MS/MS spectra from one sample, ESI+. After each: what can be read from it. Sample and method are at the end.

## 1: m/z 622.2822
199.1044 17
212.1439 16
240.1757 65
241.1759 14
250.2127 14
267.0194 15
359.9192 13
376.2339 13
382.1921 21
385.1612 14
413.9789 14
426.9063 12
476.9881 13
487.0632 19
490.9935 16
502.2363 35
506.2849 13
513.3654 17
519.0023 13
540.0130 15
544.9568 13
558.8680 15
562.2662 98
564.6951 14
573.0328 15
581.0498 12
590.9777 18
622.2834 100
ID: Best ion formula, uncertain: C29H45NNaO12+. This scan alone may not settle the call. RT = 353 s

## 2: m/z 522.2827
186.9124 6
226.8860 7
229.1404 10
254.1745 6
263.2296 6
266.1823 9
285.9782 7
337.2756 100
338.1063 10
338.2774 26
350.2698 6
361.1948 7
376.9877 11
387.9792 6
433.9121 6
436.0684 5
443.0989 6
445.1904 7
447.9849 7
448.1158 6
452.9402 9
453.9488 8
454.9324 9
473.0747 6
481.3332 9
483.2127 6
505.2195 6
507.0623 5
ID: Best ion formula, uncertain: C24H45NO9P+. This scan alone may not settle the call. RT = 364 s

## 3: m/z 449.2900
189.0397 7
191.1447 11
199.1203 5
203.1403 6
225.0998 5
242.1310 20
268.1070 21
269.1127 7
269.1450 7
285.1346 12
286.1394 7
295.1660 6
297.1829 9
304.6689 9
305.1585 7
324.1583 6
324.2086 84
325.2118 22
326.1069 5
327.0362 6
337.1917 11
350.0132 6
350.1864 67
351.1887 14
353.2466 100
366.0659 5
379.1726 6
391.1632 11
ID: [M+H]+ of C27H36N4O2; best candidate, uncertain: O=C(Nc1ccc(Cc2ccc(NC(=O)NC3CCCCC3)cc2)cc1)NC1CCCCC1. This scan alone may not settle the call. RT = 378 s.
Peaks:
  m/z 353.2466 C24H33O2+ loss of C3H4N4
  m/z 350.1864 C21H24N3O2+ loss of C6H13N
  m/z 337.1917 C21H25N2O2+
  m/z 324.2086 C22H28O2+•
  m/z 285.1346 C15H17N4O2+
  m/z 268.1070 C15H14N3O2+
  m/z 242.1310 C16H18O2+•
  m/z 189.0397 C8H5N4O2+
Possible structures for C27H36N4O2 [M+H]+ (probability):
  0.52 O=C(Nc1ccc(Cc2ccc(NC(=O)NC3CCCCC3)cc2)cc1)NC1CCCCC1
  0.48 other

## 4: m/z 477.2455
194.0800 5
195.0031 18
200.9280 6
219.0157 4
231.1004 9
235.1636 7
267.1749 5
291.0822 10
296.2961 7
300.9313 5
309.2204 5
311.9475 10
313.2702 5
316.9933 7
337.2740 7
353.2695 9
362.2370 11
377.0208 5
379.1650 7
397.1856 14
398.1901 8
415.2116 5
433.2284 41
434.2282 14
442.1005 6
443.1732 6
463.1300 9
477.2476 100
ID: Best ion formula, uncertain: C24H38NaO8+. RT = 389 s

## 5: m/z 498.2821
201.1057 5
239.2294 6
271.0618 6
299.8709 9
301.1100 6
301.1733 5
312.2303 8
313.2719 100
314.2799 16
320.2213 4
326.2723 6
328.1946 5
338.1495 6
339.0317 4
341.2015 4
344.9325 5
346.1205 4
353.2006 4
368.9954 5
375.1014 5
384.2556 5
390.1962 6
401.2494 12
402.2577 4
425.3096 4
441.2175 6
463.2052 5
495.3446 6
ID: Best ion formula, uncertain: C22H45NO9P+. RT = 382 s.
Peaks:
  m/z 320.2213 C19H30NO3+
  m/z 313.2719 C19H37O3+
  m/z 312.2303 C14H35NO4P+

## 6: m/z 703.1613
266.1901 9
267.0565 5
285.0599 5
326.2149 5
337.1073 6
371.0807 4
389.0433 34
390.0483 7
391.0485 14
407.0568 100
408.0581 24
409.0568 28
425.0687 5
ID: Ranked ion formulas (unconfirmed): C28H35N2O17S+ (97% of fragment height). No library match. RT = 363 s

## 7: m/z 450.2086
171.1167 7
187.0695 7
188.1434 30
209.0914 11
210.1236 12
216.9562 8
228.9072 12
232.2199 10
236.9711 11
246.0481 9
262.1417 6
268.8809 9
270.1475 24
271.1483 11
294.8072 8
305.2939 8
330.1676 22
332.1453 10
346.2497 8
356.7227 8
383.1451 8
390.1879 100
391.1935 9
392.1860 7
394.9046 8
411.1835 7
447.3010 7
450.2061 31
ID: Losses from the precursor: C2H4O2 to 390.1879. No confident formula. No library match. RT = 324 s

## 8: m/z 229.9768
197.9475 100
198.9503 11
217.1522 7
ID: Likely inorganic or metal-containing ion. This scan alone may not settle the call. RT = 366 s

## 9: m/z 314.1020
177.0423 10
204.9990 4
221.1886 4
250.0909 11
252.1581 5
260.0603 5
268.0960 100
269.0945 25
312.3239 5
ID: Best ion formula, uncertain: C17H16NO5+. This scan alone may not settle the call. RT = 226 s.
Peaks:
  m/z 268.0960 C16H14NO3+ loss of CH2O2

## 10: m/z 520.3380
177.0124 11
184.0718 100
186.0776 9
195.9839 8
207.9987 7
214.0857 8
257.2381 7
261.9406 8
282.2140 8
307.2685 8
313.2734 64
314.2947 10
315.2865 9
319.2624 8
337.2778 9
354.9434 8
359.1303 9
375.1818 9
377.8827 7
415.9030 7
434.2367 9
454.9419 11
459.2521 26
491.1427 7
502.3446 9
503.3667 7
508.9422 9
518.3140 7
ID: The ion is C26H51NO7P+. This scan alone may not settle the call. RT = 384 s

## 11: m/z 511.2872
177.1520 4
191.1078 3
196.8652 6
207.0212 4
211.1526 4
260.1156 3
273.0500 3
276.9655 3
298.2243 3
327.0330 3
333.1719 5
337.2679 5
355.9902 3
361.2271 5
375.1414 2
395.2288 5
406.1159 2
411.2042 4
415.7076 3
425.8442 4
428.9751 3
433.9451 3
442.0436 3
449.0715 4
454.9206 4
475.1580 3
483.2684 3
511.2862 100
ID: Best ion formula, uncertain: C25H44NaO9+. This ion alone may not settle the call. RT = 375 s

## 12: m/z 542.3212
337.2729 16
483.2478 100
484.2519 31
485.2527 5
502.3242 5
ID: Ion C26H50NNaO7P+, likely [M+Na]+ of C26H50NO7P; structure open. RT = 380 s.
Peaks:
  m/z 483.2478 C23H41NaO7P+ loss of C3H9N
  m/z 337.2729 C21H37O3+

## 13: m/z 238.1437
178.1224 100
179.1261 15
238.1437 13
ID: Ion C13H20NO3+, likely [M+H]+ of C13H19NO3; structure open. RT = 294 s.
Peaks:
  m/z 238.1437 C13H20NO3+ precursor
  m/z 178.1224 C11H16NO+ loss of C2H4O2

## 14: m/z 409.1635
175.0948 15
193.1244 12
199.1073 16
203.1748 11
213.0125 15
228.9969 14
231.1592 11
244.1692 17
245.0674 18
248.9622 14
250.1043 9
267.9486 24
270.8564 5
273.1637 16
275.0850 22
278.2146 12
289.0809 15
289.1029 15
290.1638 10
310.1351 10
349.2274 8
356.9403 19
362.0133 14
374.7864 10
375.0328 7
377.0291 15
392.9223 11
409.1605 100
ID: Best ion formula, uncertain: C22H26NaO6+. This scan alone may not settle the call. RT = 318 s

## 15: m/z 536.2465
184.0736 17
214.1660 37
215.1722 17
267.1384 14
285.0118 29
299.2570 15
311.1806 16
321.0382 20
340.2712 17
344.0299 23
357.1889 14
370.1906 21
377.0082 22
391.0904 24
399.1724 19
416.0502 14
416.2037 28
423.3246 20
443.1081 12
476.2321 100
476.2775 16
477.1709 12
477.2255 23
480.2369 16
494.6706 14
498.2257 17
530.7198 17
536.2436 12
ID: Best ion formula, uncertain: C25H39NNaO10+. This scan alone may not settle the call. RT = 341 s

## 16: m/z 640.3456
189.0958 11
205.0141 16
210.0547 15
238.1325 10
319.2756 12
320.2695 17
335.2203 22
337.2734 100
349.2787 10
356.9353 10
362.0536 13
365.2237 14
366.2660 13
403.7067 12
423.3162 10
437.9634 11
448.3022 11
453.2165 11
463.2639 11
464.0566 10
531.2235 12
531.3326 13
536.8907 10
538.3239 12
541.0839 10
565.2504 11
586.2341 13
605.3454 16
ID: Best ion formula, uncertain: C29H55NO12P+. RT = 369 s.
Peaks:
  m/z 531.3326 C27H50NO7P+•
  m/z 337.2734 C21H37O3+
  m/z 335.2203 C20H31O4+
  m/z 210.0547 C13H8NO2+
  m/z 205.0141 C6H8NO5P+•
Possible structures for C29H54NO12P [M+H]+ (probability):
  0.10 Hexosyl LPE 18:2, CCCCCC=CCC=CCCCCCCCC(=O)OC(CO)COP(=O)(O)OCCNC1OC(CO)C(O)C(O)C1O
  0.05 CCCCCC=CCC=CCCCCCCCC(=O)OCC(O)COP(=O)(O)OCCNCC1(O)OCC(O)C(O)C1O
  0.03 CCCCCC=CCC=CCCCCCCCC(=O)OC(CO)COP(=O)(O)OCCNCC1(O)OCC(O)C(O)C1O
  0.82 other

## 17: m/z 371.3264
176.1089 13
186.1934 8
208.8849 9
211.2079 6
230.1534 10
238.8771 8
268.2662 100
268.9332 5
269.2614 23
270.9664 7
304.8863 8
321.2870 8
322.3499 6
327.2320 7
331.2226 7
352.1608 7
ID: Best ion formula, uncertain: C21H43N2O3+. This scan alone may not settle the call. Much of the strong signal is not assigned to this ion. RT = 351 s

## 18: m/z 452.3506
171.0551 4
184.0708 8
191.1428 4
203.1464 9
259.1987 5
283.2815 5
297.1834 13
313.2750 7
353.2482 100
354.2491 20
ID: Best ion formula, uncertain: C30H46NO2+. This scan alone may not settle the call. RT = 381 s.
Peaks:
  m/z 353.2482 C24H33O2+ loss of C6H13N
  m/z 297.1834 C20H25O2+
  m/z 191.1428 C13H19O+

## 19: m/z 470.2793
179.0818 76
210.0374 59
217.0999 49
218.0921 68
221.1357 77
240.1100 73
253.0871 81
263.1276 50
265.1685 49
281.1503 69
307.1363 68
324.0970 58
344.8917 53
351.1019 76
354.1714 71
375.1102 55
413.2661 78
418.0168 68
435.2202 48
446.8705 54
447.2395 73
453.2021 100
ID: Best ion formula, uncertain: C30H36N3O2+. This scan alone may not settle the call. RT = 228 s

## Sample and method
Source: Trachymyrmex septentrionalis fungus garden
Mass spectrometer: maXis
Sample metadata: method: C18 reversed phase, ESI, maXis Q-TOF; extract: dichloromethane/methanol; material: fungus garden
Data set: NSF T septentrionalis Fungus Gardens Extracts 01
